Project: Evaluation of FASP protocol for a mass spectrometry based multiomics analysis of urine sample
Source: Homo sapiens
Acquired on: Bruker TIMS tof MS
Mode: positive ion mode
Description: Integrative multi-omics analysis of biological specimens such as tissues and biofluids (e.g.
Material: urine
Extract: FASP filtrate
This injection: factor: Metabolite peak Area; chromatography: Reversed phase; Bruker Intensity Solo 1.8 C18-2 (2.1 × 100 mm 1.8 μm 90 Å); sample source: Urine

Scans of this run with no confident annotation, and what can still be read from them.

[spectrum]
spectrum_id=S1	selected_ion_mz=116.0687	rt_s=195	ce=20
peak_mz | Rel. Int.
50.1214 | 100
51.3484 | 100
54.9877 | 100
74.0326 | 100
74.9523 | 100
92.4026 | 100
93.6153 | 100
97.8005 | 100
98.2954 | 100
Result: Ion formula C5H10NO2+; adduct and structure open. This scan alone may not settle the call. Much of the strong signal is not assigned to this ion.

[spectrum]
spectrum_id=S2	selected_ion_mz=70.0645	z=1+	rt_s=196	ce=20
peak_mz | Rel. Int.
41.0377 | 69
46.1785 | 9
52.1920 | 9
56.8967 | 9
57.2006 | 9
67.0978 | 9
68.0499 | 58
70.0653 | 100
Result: Ion formula C4H8N+; adduct and structure open. Possibly formed in the source.

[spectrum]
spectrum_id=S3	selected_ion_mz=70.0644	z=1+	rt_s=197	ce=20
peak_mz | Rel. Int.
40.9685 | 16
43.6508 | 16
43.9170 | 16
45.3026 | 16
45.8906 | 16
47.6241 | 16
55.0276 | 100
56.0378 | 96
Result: Ion formula C4H8N+; adduct and structure open. This scan alone may not settle the call. Much of the strong signal is not assigned to this ion.

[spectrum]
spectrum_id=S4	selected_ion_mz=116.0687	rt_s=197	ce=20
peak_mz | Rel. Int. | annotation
41.0378 | 68 | C3H5+ (loss of C2H5NO2)
42.9125 | 11 | 
44.9786 | 56 | 
47.0714 | 11 | 
53.9022 | 11 | 
70.0638 | 100 | C4H8N+ (loss of CH2O2)
91.0104 | 12 | 
106.8902 | 11 | 
Result: Ion formula C5H10NO2+; adduct and structure open. This scan alone may not settle the call.
Structure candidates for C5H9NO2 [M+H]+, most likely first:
Proline, O=C(O)C1CCCN1 (0.28)
something else (0.72)

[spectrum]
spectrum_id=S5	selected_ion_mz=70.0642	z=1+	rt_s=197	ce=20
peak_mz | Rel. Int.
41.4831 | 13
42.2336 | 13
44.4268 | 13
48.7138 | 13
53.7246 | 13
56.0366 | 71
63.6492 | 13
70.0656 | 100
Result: Ion formula C4H8N+; adduct and structure open. This scan alone may not settle the call. Much of the strong signal is not assigned to this ion.

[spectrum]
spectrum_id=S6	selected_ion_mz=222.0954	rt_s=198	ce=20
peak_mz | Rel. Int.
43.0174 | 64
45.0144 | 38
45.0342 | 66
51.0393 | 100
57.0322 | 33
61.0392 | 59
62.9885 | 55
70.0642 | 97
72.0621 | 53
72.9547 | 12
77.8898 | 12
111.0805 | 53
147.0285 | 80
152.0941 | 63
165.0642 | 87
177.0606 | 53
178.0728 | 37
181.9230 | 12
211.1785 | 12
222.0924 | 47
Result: Small ions: 70.0642 C4H8N+, 57.0322 C3H5O+, 45.0342 C2H5O+, 43.0174 C2H3O+. Commonly read as 70.0642 (proline immonium), though other structures fit.

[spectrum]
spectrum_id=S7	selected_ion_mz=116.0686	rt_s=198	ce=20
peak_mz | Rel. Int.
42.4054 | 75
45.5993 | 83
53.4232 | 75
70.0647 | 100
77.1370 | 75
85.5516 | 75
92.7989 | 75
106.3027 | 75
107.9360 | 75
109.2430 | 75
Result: Ion formula C5H10NO2+; adduct and structure open. This scan alone may not settle the call. Much of the strong signal is not assigned to this ion.

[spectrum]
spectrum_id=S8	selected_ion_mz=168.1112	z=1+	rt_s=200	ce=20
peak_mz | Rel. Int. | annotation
40.9885 | 54 | 
41.0278 | 100 | 
42.0194 | 12 | 
43.0287 | 49 | 
44.0485 | 92 | C2H6N+
53.0370 | 67 | C4H5+
55.0167 | 82 | C3H3O+
60.0576 | 59 | 
70.0403 | 63 | 
70.0644 | 67 | C4H8N+ (loss of C4H6N2O)
87.9023 | 12 | 
95.0686 | 12 | 
110.0057 | 21 | 
126.9284 | 12 | 
150.0486 | 72 | 
152.0308 | 59 | 
152.9876 | 12 | 
156.8414 | 12 | 
Result: Tentative composition C8H14N3O+. This scan alone may not settle the call.

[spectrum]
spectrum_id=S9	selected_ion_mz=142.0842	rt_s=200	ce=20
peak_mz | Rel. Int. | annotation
45.0324 | 23 | C2H5O+ (loss of C5H7NO)
54.0097 | 21 | 
54.0333 | 50 | C3H4N+ (loss of C4H8O2)
55.0567 | 18 | 
56.9634 | 36 | 
70.0637 | 100 | C4H8N+ (loss of C3H4O2)
91.8821 | 4 | 
115.0533 | 18 | 
142.0840 | 47 | C7H12NO2+ (precursor)
Result: Tentative composition C7H12NO2+. This scan alone may not settle the call.

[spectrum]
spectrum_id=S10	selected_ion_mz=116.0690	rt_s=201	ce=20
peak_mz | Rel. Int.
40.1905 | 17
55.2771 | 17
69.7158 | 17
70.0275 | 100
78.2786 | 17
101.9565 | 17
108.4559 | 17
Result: Tentative composition C5H10NO2+. Possibly formed in the source. Much of the strong signal is not assigned to this ion.

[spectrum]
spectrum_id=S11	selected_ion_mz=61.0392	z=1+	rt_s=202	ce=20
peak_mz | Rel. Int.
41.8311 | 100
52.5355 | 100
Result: Ion formula CH5N2O+; adduct and structure open. This scan alone may not settle the call. Much of the strong signal is not assigned to this ion.

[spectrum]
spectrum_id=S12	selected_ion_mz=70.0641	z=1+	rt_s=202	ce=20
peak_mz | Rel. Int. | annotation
41.0381 | 100 | C3H5+ (loss of CH3N)
45.5548 | 16 | 
48.8060 | 16 | 
52.6905 | 16 | 
55.9336 | 38 | 
70.0650 | 62 | C4H8N+ (precursor)
Result: Ion formula C4H8N+; adduct and structure open. This scan alone may not settle the call.

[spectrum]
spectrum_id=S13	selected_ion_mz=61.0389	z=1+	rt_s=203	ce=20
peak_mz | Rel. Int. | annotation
44.0131 | 100 | CH2NO+ (loss of NH3)
50.3063 | 17 | 
54.8945 | 17 | 
Result: Likely Urea, NC(N)=O (CH4N2O, [M+H]+). This scan alone may not settle the call.
Structure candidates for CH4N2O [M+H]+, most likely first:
Urea, NC(N)=O (0.74)
something else (0.26)

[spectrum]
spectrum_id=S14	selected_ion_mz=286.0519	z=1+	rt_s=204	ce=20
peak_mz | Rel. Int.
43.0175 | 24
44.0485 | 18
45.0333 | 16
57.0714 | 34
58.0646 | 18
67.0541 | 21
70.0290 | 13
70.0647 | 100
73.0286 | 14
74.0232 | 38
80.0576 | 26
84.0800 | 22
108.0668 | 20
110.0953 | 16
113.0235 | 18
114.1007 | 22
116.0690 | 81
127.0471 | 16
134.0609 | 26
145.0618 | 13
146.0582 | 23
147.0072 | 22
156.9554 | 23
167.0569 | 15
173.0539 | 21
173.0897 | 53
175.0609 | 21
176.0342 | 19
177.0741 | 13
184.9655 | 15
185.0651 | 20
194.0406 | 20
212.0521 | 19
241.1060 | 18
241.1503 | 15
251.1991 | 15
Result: Mass differences fit C2H2O3 to 212.0521. Small ions: 116.0690 C5H10NO2+, 113.0235 C5H5O3+, 84.0800 C5H10N+, 74.0232 C2H4NO2+, 73.0286 C3H5O2+, 70.0647 C4H8N+, 70.0290 C3H4NO+, 58.0646 C3H8N+, 57.0714 C4H9+, 45.0333 C2H5O+, 44.0485 C2H6N+, 43.0175 C2H3O+. Commonly read as 84.0800 (lysine or pipecolate immonium), 70.0647 (proline immonium), though other structures fit.

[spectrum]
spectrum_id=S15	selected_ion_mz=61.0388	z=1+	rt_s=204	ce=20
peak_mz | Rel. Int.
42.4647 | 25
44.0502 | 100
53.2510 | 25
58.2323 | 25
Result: Ion formula CH5N2O+; adduct and structure open. This scan alone may not settle the call. Much of the strong signal is not assigned to this ion.

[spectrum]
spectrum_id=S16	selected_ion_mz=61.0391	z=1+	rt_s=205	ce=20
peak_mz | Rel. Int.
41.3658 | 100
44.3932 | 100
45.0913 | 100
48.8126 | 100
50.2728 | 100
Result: Ion formula CH5N2O+; adduct and structure open. This scan alone may not settle the call. Much of the strong signal is not assigned to this ion.
